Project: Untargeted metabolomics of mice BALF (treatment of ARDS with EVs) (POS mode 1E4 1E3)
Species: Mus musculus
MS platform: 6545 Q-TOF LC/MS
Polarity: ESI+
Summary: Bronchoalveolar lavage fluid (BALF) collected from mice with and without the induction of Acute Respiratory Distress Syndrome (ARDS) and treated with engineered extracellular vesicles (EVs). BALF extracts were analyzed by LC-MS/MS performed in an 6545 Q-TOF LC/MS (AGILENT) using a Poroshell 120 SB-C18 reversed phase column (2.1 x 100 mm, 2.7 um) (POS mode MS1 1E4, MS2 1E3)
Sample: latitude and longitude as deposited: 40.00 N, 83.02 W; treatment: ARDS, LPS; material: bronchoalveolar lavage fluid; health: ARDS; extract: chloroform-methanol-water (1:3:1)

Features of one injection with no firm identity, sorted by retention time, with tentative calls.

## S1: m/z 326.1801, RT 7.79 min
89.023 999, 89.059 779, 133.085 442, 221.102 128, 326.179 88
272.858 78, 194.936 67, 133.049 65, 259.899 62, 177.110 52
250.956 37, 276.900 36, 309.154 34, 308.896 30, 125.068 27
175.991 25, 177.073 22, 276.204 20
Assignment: Likely 1,3,6,9,12,15,18-heptaoxacycloicosan-2-one, O=C1OCCOCCOCCOCCOCCOCCO1 (C13H24O8, [M+NH4]+). Confidence 0.72.
Annotated peaks: 326.179 = C13H28NO8+ (precursor); 221.102 = C9H17O6+ (C4H11NO2 lost); 177.110 = C8H17O4+ (C5H11NO4 lost); 133.085 = C6H13O3+ (C7H15NO5 lost); 133.049 = C5H9O4+ (C8H19NO4 lost); 89.059 = C4H9O2+; 89.023 = C3H5O3+
Chance of each structure for C13H24O8 [M+NH4]+: 1,3,6,9,12,15,18-heptaoxacycloicosan-2-one, O=C1OCCOCCOCCOCCOCCOCCO1, p=0.72; something else, p=0.28

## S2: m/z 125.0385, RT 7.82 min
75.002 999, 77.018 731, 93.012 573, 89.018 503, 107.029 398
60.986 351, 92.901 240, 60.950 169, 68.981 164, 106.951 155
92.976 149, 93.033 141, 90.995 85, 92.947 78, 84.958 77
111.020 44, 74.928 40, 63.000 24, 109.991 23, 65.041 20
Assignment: Likely aluminium adduct ion: AlC2H10O4+. Confidence 0.68.

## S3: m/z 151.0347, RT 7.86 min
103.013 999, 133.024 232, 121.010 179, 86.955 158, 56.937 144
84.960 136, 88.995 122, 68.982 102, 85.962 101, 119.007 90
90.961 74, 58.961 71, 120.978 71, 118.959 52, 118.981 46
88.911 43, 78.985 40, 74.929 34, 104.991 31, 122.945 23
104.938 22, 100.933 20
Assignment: Candidate ion formulas, none certain: C3H7N2O5+ (score 0.25, explains 27%). Mass differences fit H2O to 133.024.

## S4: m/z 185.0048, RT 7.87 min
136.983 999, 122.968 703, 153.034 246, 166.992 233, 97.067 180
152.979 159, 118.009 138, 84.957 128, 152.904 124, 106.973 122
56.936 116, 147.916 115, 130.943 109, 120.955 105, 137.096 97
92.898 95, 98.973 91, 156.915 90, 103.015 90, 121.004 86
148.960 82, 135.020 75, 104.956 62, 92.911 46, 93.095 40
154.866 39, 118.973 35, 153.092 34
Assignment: Reads as inorganic or metal-containing ion. Confidence 0.80.

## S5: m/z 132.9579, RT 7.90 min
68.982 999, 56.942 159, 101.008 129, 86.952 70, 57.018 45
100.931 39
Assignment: Reads as inorganic or metal-containing ion. Confidence 0.80.

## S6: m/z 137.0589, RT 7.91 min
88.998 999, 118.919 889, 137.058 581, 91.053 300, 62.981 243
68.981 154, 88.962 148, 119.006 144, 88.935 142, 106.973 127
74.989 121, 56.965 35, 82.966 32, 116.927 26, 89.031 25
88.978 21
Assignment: Tentative composition C8H9O2+. A better scan would help confirm this. Some main peaks are unassigned, so the spectrum may be mixed.

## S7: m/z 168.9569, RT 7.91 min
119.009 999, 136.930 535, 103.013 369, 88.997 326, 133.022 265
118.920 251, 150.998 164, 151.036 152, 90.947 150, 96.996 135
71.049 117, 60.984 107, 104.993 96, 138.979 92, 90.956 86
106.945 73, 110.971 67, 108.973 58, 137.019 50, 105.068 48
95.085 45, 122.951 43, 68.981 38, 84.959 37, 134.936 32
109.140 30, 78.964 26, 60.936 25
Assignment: Reads as inorganic or metal-containing ion. A better scan would help confirm this. Confidence 0.78.

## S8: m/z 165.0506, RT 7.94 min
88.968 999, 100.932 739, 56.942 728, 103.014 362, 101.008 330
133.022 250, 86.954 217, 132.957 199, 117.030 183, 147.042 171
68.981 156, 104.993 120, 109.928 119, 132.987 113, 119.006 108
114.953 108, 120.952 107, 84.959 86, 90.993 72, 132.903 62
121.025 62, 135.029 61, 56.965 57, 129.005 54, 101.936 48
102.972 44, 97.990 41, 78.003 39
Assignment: Tentative composition C7H10NaO3+. Another ion of the same compound would help confirm this. Some main peaks are unassigned, so the spectrum may be mixed.
